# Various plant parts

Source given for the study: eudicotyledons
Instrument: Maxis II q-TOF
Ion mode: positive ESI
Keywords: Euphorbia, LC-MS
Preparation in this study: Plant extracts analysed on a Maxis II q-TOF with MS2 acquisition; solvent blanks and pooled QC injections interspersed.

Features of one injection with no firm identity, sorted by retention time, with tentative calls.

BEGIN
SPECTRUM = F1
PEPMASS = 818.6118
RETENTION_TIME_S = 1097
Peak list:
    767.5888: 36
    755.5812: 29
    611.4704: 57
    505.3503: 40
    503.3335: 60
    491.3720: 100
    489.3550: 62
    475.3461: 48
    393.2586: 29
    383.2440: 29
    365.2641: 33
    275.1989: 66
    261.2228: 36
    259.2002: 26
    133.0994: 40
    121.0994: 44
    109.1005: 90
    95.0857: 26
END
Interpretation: Small ions: 109.1005 C8H13+, 95.0857 C7H11+.

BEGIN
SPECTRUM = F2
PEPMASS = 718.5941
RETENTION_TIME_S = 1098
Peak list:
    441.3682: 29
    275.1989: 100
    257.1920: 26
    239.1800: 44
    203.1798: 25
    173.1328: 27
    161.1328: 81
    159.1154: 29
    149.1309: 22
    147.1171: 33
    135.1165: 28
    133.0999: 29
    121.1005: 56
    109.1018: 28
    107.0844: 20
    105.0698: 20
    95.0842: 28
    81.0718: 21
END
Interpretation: Tentative composition C44H80NO6+.
Peak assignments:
275.1989 C18H27O2+
239.1800 C18H23+
203.1798 C15H23+
173.1328 C13H17+
109.1018 C8H13+
107.0844 C8H11+
105.0698 C8H9+

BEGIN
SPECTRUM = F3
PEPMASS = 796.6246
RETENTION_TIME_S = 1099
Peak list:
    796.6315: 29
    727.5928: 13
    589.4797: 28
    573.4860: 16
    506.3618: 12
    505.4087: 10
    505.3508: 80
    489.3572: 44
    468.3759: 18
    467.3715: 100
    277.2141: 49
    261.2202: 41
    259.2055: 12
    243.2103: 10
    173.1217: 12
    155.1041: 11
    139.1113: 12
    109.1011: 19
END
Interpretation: Small ions: 109.1011 C8H13+.

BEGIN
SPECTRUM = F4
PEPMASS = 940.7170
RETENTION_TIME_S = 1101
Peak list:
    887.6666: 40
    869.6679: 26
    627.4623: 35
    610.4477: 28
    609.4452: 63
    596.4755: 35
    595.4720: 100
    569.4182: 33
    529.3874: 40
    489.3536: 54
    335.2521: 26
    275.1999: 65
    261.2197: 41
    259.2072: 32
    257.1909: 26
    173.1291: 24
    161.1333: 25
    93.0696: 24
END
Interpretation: Small ions: 93.0696 C7H9+. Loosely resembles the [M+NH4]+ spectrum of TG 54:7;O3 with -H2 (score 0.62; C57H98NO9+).

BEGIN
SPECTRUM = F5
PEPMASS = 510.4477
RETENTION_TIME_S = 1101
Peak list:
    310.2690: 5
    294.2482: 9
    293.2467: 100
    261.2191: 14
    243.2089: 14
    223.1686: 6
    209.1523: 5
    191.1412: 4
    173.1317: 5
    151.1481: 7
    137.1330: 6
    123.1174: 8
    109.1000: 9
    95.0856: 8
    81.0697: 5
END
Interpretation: Tentative composition C31H60NO4+.
Peak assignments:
293.2467 C19H33O2+
261.2191 C18H29O+
243.2089 C18H27+
223.1686 C14H23O2+
209.1523 C13H21O2+
173.1317 C13H17+
151.1481 C11H19+
137.1330 C10H17+
123.1174 C9H15+
109.1000 C8H13+
95.0856 C7H11+
81.0697 C6H9+

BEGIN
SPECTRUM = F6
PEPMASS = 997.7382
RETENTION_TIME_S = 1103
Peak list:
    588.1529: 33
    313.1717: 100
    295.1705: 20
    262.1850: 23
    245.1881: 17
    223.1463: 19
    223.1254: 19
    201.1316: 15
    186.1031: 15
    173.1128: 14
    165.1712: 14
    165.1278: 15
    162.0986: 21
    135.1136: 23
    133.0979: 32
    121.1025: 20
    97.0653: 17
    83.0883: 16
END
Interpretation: Small ions: 165.1278 C11H17O+, 97.0653 C6H9O+.

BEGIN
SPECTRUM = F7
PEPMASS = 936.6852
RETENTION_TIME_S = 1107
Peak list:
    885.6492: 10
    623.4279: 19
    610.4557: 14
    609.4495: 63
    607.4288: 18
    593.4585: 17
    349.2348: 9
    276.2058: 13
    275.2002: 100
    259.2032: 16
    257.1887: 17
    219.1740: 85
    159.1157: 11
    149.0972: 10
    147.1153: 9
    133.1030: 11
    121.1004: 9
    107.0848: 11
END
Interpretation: Small ions: 107.0848 C8H11+.

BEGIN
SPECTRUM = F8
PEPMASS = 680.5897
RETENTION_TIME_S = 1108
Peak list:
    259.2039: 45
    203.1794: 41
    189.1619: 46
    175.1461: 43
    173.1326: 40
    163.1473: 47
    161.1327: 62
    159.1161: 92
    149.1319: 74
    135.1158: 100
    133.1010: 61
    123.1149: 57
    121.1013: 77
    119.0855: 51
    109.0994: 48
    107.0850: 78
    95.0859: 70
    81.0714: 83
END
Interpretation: Tentative composition C45H78NO3+.
Peak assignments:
259.2039 C18H27O+
203.1794 C15H23+
173.1326 C13H17+
163.1473 C12H19+
149.1319 C11H17+
119.0855 C9H11+
107.0850 C8H11+
95.0859 C7H11+

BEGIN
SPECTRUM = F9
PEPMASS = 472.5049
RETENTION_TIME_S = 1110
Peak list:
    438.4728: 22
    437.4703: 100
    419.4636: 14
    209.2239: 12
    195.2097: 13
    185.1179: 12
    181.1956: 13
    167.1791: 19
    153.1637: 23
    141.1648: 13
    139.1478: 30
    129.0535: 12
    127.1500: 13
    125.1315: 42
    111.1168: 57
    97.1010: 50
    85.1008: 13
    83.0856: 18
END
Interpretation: Tentative composition C30H66NO2+.
Peak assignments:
437.4703 C30H61O+ loss of H2O + NH3
195.2097 C14H27+
181.1956 C13H25+
167.1791 C12H23+
153.1637 C11H21+
139.1478 C10H19+
125.1315 C9H17+
111.1168 C8H15+
97.1010 C7H13+
85.1008 C6H13+
83.0856 C6H11+

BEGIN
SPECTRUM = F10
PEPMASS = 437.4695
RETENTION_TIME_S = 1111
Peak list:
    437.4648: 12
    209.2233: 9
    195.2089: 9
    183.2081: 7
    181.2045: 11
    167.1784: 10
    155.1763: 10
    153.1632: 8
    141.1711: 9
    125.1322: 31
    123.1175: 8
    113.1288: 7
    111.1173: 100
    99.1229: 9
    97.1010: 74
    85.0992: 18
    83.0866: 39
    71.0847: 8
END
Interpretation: Small ions: 167.1784 C12H23+, 153.1632 C11H21+, 125.1322 C9H17+, 111.1173 C8H15+, 97.1010 C7H13+, 71.0847 C5H11+.

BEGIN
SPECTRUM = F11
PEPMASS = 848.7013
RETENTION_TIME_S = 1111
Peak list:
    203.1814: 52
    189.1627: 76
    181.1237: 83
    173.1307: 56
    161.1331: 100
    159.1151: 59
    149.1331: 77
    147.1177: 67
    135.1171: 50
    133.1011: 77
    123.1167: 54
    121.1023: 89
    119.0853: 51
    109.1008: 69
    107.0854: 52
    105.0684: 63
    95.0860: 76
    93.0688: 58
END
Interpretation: Small ions: 123.1167 C9H15+, 119.0853 C9H11+, 109.1008 C8H13+, 107.0854 C8H11+, 95.0860 C7H11+, 93.0688 C7H9+.

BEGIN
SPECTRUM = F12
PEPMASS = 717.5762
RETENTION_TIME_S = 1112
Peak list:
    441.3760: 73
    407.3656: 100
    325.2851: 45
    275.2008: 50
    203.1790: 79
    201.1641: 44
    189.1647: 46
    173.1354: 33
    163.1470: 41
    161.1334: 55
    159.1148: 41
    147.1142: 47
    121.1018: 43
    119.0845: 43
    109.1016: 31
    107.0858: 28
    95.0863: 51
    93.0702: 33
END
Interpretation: Small ions: 163.1470 C12H19+, 119.0845 C9H11+, 109.1016 C8H13+, 107.0858 C8H11+, 93.0702 C7H9+.

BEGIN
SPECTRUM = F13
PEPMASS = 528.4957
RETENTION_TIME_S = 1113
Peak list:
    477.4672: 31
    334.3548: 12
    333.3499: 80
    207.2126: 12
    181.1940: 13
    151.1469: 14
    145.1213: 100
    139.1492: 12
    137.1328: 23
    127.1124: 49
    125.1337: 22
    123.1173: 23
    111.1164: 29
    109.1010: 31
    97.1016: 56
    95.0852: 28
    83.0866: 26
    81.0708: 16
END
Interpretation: Tentative composition C32H66NO4+.
Peak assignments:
181.1940 C13H25+
151.1469 C11H19+
145.1213 C8H17O2+
137.1328 C10H17+
123.1173 C9H15+
111.1164 C8H15+
109.1010 C8H13+
97.1016 C7H13+
95.0852 C7H11+

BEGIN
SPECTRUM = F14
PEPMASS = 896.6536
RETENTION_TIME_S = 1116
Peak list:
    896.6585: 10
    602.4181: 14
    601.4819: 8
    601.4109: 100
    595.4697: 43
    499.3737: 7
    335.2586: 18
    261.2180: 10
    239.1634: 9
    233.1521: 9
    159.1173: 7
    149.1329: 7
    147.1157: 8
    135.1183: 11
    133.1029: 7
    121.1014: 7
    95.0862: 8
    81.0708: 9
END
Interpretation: Small ions: 149.1329 C11H17+, 95.0862 C7H11+.

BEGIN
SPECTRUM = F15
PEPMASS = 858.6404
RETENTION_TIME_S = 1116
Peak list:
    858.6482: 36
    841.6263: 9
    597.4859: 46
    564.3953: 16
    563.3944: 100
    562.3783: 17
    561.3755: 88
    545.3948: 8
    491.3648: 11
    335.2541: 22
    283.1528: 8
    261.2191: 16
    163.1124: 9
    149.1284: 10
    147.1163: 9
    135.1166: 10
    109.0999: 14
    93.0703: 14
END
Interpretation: Small ions: 93.0703 C7H9+.

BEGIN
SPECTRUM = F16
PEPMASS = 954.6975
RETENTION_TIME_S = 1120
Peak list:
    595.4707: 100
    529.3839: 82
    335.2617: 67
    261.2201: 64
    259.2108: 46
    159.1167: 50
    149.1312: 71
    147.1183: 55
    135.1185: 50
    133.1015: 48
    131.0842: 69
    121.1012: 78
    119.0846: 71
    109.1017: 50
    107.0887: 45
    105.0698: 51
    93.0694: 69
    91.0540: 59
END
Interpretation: Small ions: 149.1312 C11H17+, 119.0846 C9H11+, 109.1017 C8H13+, 105.0698 C8H9+, 93.0694 C7H9+, 91.0540 C7H7+. Possible markers: 91.0540 (benzyl or tropylium).

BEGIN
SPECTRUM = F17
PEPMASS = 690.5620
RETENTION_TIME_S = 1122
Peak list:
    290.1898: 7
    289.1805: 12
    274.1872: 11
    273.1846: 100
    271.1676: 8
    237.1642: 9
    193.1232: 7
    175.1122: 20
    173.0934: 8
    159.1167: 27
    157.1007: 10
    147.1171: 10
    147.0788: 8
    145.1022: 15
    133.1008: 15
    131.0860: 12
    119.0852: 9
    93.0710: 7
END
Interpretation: Tentative composition C42H76NO6+.
Peak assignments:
290.1898 C21H24N+
289.1805 C18H25O3+
273.1846 C18H25O2+
271.1676 C18H23O2+
237.1642 C18H21+
175.1122 C12H15O+
157.1007 C12H13+
131.0860 C10H11+
119.0852 C9H11+

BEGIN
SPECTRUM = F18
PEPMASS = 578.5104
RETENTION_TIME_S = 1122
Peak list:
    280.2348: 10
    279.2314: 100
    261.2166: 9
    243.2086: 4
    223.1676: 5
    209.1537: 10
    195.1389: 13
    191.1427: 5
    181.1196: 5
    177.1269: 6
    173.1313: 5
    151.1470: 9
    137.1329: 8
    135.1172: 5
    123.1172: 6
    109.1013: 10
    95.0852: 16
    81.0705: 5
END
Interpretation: [M+NH4]+ of C36H64O4; a weak lead is FAHFA 18:1/18:2, CCCCCC=CCC=CC(CCCCCCC(=O)O)OC(=O)CCCCCCCC=CCCCCCCCC or something close to it. Class: Fatty Acyls.
Ranked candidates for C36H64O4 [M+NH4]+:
CCCCCC=CCC=CCC=CCCCCC(=O)OC(CCCCCC)CCCCCCCCCCC(=O)O, p=0.06
FAHFA 18:1/18:2, CCCCCC=CCC=CC(CCCCCCC(=O)O)OC(=O)CCCCCCCC=CCCCCCCCC, p=0.06
not listed, p=0.88
Peak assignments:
279.2314 C18H31O2+
243.2086 C18H27+
223.1676 C14H23O2+
209.1537 C13H21O2+
191.1427 C13H19O+
177.1269 C12H17O+
173.1313 C13H17+
151.1470 C11H19+
137.1329 C10H17+
123.1172 C9H15+
109.1013 C8H13+
95.0852 C7H11+
81.0705 C6H9+

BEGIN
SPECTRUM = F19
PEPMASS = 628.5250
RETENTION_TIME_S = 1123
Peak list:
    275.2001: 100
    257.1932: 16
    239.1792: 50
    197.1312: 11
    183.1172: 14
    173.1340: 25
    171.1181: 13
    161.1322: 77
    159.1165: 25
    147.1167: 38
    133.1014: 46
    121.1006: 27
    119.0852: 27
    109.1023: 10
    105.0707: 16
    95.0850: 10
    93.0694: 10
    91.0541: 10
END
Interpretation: Tentative composition C40H70NO4+.
Peak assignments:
275.2001 C18H27O2+
239.1792 C18H23+
197.1312 C15H17+
183.1172 C14H15+
119.0852 C9H11+
95.0850 C7H11+
93.0694 C7H9+
91.0541 C7H7+

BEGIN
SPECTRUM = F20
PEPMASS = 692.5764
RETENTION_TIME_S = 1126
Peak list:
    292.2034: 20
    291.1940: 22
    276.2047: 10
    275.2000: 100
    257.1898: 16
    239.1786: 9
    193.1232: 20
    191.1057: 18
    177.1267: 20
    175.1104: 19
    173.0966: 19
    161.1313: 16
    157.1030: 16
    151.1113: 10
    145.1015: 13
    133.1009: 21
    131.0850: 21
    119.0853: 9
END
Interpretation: Tentative composition C42H78NO6+.
Peak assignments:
292.2034 C21H26N+
291.1940 C18H27O3+
275.2000 C18H27O2+
257.1898 C18H25O+
239.1786 C18H23+
191.1057 C12H15O2+
177.1267 C12H17O+
175.1104 C12H15O+
173.0966 C12H13O+
151.1113 C10H15O+
131.0850 C10H11+
119.0853 C9H11+

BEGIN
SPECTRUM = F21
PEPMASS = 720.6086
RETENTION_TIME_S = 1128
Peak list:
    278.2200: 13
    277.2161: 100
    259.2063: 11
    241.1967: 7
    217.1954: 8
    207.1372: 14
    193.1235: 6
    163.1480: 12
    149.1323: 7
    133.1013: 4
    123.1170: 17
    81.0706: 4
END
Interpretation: Tentative composition C44H82NO6+.
Peak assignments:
277.2161 C18H29O2+
259.2063 C18H27O+
217.1954 C16H25+
207.1372 C13H19O2+
163.1480 C12H19+
149.1323 C11H17+
123.1170 C9H15+
81.0706 C6H9+

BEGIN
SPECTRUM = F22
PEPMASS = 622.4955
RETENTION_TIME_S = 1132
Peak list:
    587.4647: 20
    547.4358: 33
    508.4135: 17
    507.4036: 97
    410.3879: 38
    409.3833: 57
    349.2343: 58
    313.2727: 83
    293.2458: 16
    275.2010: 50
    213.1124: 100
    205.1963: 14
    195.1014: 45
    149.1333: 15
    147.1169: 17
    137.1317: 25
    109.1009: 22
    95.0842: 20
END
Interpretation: Small ions: 137.1317 C10H17+, 109.1009 C8H13+.

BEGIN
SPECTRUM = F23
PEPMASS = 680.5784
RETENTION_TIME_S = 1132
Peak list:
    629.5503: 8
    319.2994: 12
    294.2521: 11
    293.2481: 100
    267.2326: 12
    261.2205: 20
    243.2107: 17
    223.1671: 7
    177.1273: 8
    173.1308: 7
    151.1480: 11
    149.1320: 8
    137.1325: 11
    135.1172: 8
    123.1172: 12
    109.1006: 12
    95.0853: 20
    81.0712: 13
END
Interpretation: Ion C41H78NO6+, likely [M+NH4]+ of C41H74O6; structure open.
Peak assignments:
319.2994 C22H39O+
293.2481 C19H33O2+
267.2326 C17H31O2+
261.2205 C18H29O+
243.2107 C18H27+
177.1273 C12H17O+
151.1480 C11H19+
149.1320 C11H17+
137.1325 C10H17+
123.1172 C9H15+
109.1006 C8H13+
95.0853 C7H11+

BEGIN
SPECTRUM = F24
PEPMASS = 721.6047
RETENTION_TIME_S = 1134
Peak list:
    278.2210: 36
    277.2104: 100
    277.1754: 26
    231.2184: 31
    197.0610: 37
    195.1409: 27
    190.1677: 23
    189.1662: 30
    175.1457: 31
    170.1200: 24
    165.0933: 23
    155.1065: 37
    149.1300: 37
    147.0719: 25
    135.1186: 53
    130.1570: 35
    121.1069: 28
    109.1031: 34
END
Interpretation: Tentative composition C43H81N2O6+. Another ion of the same compound would help confirm this.

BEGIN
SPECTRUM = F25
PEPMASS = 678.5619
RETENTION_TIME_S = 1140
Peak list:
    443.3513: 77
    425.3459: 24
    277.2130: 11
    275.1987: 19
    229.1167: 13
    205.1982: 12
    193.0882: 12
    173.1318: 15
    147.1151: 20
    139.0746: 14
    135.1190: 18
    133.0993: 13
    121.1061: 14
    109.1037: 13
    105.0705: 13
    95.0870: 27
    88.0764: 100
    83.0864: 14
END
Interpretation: Tentative composition C41H76NO6+.
